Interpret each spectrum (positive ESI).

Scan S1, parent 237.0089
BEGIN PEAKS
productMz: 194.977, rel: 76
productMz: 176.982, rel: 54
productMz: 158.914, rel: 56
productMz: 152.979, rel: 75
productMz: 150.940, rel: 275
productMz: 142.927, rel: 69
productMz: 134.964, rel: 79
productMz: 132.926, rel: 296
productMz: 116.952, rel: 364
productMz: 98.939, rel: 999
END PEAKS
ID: Reads as inorganic or metal-containing ion. It comes off at 0.2 min.

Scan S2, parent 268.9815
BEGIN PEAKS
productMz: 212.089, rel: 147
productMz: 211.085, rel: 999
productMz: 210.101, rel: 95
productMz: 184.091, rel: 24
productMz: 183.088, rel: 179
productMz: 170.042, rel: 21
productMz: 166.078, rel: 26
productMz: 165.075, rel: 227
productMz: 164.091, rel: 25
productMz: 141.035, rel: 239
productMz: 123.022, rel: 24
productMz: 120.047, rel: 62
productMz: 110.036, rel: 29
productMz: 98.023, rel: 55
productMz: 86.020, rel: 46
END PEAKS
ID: Reads as inorganic or metal-containing ion. This scan alone may not settle the call. It comes off at 0.2 min.

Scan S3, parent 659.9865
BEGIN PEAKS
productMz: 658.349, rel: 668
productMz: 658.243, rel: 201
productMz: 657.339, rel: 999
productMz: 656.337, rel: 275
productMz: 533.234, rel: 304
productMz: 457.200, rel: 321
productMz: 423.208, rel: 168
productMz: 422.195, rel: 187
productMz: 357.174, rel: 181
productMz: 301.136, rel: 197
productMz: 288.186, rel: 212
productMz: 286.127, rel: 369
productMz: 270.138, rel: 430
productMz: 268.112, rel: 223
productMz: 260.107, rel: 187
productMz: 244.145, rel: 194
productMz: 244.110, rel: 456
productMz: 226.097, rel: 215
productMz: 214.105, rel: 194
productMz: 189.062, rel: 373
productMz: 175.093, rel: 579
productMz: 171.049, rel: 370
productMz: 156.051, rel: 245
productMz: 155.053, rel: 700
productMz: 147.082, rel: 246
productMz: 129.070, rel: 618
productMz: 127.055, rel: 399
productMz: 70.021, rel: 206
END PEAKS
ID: Small ions: 127.055 C10H7+. Formula: undetermined. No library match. It comes off at 0.2 min.

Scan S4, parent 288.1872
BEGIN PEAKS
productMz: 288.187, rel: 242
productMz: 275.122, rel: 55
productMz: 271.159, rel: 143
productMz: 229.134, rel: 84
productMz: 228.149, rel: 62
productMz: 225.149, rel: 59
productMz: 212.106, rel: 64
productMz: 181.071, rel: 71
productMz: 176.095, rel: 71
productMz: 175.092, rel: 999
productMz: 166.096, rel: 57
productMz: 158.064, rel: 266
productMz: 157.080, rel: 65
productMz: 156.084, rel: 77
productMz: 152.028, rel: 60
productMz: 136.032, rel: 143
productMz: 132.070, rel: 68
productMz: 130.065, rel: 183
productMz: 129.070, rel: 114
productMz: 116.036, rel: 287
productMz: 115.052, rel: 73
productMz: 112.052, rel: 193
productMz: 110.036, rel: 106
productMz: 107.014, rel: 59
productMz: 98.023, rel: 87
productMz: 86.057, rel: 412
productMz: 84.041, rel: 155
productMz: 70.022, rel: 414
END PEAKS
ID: Precursor loses NH3 to 271.159. Formula: undetermined. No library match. It comes off at 0.3 min.

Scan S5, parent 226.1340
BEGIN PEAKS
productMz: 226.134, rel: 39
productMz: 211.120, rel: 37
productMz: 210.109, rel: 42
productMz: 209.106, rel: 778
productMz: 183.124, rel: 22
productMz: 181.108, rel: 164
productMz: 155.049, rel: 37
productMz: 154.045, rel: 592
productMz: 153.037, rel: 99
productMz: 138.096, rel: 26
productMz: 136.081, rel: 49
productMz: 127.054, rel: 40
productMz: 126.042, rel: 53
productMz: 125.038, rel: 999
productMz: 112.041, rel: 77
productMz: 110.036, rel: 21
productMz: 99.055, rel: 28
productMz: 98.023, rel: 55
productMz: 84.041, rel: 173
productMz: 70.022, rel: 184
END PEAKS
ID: Best ion formula, uncertain: C14H16N3+. This scan alone may not settle the call. It comes off at 0.4 min.

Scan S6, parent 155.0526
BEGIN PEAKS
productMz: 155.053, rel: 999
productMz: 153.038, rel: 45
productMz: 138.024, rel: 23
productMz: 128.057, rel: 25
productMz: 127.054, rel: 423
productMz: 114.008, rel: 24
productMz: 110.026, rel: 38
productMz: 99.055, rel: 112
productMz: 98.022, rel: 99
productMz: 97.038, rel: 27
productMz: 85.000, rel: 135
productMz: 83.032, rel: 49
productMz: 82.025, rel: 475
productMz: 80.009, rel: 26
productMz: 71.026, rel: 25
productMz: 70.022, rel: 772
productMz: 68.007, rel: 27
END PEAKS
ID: Formula: undetermined. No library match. It comes off at 0.4 min.

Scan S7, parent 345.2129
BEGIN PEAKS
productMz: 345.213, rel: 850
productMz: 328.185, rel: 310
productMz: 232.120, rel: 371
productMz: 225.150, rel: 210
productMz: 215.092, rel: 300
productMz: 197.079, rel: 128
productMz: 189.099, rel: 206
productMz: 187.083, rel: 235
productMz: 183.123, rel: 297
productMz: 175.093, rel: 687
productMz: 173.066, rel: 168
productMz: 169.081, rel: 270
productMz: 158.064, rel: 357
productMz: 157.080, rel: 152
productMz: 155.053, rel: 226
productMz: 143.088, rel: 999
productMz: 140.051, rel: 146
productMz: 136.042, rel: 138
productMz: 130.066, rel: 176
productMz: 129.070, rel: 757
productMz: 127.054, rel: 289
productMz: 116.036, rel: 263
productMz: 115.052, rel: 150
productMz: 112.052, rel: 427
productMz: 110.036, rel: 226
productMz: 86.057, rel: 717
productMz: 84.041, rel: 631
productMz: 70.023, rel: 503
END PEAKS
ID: Precursor loses NH3 to 328.185. Small ions: 127.054 C10H7+. Formula: undetermined. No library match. It comes off at 0.4 min.

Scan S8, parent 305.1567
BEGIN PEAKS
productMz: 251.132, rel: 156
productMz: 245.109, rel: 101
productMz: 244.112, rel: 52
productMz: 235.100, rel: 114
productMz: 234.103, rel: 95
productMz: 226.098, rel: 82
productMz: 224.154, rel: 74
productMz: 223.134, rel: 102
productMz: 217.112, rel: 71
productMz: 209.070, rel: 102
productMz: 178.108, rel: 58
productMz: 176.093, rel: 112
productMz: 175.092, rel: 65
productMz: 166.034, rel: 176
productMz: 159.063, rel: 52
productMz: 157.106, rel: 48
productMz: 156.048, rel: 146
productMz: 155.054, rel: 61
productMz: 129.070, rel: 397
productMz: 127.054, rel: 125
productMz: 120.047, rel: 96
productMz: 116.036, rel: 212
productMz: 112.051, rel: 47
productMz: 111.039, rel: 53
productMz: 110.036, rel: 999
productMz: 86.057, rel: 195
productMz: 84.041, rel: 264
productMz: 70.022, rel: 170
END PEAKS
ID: Small ions: 127.054 C10H7+. Formula: undetermined. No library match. It comes off at 0.4 min.

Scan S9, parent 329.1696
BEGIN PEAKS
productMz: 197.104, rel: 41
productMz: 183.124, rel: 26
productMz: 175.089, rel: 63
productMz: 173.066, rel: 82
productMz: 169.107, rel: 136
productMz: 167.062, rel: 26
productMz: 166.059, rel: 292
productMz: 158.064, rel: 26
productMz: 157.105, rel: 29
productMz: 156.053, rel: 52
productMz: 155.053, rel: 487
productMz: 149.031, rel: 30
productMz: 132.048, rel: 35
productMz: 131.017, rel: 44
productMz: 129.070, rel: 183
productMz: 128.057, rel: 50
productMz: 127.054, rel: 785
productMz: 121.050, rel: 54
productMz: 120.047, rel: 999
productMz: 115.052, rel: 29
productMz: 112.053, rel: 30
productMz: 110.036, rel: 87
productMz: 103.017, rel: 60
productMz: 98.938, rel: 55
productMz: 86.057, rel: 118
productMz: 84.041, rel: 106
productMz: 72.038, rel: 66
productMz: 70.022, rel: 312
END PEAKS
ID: Small ions: 127.054 C10H7+. Formula: undetermined. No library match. It comes off at 0.5 min.

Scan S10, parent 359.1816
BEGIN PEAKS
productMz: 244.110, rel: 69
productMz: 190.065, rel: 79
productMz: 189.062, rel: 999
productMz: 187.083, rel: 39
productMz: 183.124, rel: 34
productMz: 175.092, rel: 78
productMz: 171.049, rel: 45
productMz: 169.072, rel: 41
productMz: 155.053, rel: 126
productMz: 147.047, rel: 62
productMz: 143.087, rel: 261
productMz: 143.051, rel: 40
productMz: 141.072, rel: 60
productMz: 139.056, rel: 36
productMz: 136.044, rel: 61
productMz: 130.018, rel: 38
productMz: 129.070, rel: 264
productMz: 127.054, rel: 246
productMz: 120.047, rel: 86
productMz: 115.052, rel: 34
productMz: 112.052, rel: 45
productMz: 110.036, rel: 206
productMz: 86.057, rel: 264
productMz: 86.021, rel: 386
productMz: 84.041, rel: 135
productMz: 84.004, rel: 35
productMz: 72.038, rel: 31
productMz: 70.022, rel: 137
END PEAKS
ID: Small ions: 127.054 C10H7+. Formula: undetermined. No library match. It comes off at 0.5 min.

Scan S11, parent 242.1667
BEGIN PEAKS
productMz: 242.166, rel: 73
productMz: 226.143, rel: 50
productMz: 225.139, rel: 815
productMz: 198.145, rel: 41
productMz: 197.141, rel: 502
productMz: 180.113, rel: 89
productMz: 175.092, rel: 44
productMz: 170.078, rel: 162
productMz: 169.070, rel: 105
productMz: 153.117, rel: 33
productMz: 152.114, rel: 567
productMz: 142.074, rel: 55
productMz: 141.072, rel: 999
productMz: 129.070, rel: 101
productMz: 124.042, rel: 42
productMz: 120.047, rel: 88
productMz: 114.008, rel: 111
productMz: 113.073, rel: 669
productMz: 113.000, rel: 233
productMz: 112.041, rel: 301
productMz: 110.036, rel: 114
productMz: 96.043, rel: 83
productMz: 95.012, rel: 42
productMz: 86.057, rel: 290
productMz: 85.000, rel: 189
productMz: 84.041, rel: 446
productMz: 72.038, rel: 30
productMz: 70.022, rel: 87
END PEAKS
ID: Precursor loses NH3 to 225.139. Formula: undetermined. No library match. It comes off at 0.6 min.

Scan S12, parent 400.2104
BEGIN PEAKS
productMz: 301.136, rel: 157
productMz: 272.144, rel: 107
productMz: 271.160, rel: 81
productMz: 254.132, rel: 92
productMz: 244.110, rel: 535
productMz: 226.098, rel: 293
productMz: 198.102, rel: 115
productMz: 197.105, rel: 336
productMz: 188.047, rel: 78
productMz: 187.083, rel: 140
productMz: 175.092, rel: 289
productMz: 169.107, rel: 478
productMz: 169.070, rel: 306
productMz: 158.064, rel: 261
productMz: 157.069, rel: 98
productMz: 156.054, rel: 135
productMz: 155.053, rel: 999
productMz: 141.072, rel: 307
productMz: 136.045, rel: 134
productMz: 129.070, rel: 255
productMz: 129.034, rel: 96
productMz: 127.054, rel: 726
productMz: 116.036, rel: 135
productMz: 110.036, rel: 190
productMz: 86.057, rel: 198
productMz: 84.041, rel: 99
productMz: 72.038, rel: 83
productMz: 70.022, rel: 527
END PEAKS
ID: Small ions: 127.054 C10H7+. Formula: undetermined. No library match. It comes off at 0.6 min.

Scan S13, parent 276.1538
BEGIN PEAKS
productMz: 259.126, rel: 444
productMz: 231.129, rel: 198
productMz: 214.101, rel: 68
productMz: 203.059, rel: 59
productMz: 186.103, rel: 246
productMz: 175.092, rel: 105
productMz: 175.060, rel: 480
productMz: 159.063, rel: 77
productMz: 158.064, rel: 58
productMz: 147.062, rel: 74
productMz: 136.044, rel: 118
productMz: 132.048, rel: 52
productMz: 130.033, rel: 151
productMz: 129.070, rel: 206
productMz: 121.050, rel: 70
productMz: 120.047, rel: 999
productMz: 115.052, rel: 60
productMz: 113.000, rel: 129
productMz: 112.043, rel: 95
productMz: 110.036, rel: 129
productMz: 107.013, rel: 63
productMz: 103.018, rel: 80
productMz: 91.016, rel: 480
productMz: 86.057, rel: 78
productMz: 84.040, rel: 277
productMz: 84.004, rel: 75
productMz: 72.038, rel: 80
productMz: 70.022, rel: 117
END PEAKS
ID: Precursor loses NH3 to 259.126. Formula: undetermined. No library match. It comes off at 0.6 min.

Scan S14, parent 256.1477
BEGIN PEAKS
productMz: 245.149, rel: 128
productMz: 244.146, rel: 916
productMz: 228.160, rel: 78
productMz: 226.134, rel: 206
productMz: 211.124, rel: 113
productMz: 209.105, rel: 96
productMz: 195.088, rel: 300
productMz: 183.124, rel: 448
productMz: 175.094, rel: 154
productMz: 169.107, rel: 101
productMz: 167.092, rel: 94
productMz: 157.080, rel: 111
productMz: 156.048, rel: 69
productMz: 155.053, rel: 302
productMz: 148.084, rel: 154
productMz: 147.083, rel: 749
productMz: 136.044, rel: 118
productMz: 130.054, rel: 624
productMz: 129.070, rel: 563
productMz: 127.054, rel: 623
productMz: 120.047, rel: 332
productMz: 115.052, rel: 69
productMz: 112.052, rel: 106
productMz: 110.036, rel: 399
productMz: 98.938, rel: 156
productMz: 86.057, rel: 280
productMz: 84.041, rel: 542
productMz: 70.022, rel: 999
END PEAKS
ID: Precursor loses CH3NO to 211.124. Formula: undetermined. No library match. It comes off at 0.7 min.

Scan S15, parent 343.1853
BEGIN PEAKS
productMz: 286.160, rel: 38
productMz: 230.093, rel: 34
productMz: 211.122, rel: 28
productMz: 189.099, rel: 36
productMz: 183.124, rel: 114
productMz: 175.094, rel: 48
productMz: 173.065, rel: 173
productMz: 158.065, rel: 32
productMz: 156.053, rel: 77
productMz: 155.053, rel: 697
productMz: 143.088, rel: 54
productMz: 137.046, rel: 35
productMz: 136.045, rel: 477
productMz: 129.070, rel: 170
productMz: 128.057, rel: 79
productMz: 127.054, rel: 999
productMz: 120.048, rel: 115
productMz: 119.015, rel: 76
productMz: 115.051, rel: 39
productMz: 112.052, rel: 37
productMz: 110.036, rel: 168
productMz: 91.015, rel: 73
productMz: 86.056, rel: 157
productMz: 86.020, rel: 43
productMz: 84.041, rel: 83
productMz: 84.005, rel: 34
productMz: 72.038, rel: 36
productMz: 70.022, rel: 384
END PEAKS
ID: Small ions: 127.054 C10H7+. Formula: undetermined. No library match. It comes off at 0.7 min.

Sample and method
Source: Paenibacillus
Mass spectrometer: impact HD
Time: 96 h
Material: bacterial culture extract
Medium: Nutrient Broth
Project: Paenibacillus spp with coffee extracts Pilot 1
Keywords: Paenibacillus, Coffee
